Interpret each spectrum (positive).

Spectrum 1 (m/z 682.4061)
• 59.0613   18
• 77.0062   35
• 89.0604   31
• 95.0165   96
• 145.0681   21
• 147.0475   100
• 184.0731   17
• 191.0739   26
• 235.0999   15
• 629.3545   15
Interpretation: Fragments with one fitting formula: 89.0604 C4H9O2+, 59.0613 C2H7N2+. Formula: undetermined. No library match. Retention time: 110 s.

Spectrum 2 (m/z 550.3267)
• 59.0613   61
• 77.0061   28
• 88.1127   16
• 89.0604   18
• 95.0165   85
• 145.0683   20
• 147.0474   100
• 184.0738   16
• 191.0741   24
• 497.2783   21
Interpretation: Tentative composition C26H48NO11+. This spectrum alone may not be enough to confirm it. Some main peaks are unassigned, so the spectrum may be mixed. Retention time: 110 s.

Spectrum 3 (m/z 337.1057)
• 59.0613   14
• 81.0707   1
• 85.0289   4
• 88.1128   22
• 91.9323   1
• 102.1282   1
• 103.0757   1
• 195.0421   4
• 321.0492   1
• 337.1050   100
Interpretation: Fragments with one fitting formula: 102.1282 C6H16N+, 88.1128 C5H14N+, 85.0289 C4H5O2+, 59.0613 C2H7N2+. Ranked ion formulas (unconfirmed): C15H18ClN4O3+ (score 0.08, explains 82%). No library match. Retention time: 111 s.

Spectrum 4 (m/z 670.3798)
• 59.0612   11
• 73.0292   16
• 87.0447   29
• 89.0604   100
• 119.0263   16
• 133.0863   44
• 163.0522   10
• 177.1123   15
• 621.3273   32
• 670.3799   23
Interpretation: Tentative composition C28H61ClNO14+. Confidence 0.51. Retention time: 113 s.
Possible structures for C28H57ClO14 [M+NH4]+ (probability): 21% OCCOCCOCCOCCOCCOCCOCCOCCOCCOCCOCCOCCOCCOCCCl | 79% something else
Annotated peaks: 73.0292: C3H5O2+ | 87.0447: C4H7O2+ | 89.0604: C4H9O2+ | 119.0263: C5H8ClO+ | 133.0863: C6H13O3+ | 163.0522: C7H12ClO2+ | 177.1123: C8H17O4+ | 621.3273: C27H54ClO13+ | 670.3799: C28H61ClNO14+ (precursor)

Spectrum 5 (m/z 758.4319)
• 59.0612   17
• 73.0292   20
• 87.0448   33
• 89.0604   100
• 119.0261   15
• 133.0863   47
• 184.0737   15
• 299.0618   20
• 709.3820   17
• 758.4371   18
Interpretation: Fragments with one fitting formula: 89.0604 C4H9O2+, 87.0448 C4H7O2+, 73.0292 C3H5O2+, 59.0612 C2H7N2+. Formula: undetermined. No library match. Retention time: 114 s.

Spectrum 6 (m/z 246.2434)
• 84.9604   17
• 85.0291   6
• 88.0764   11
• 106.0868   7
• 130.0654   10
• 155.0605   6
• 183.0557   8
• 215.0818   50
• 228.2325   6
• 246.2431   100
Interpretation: Composition C14H32NO2+; not identified further. This scan alone may not settle the call. Retention time: 115 s.

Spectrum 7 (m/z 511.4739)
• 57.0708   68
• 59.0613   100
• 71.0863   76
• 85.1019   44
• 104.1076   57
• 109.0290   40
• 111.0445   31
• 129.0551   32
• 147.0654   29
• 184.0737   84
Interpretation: Fragments with one fitting formula: 104.1076 C5H14NO+, 85.1019 C6H13+, 71.0863 C5H11+, 59.0613 C2H7N2+, 57.0708 C4H9+. Formula: undetermined. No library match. Retention time: 115 s.

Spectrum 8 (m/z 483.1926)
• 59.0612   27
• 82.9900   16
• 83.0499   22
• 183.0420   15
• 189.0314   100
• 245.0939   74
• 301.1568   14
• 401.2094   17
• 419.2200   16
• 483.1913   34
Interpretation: Reads as metal adduct ion. Confidence 0.58. Retention time: 116 s.

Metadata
Source: Homo sapiens
Mass spectrometer: Q-Exactive
Preparation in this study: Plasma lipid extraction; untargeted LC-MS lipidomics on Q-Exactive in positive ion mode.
Method: positive mode LC-MS, Q-Exactive
Clinical group: normal control
Material: plasma
Project: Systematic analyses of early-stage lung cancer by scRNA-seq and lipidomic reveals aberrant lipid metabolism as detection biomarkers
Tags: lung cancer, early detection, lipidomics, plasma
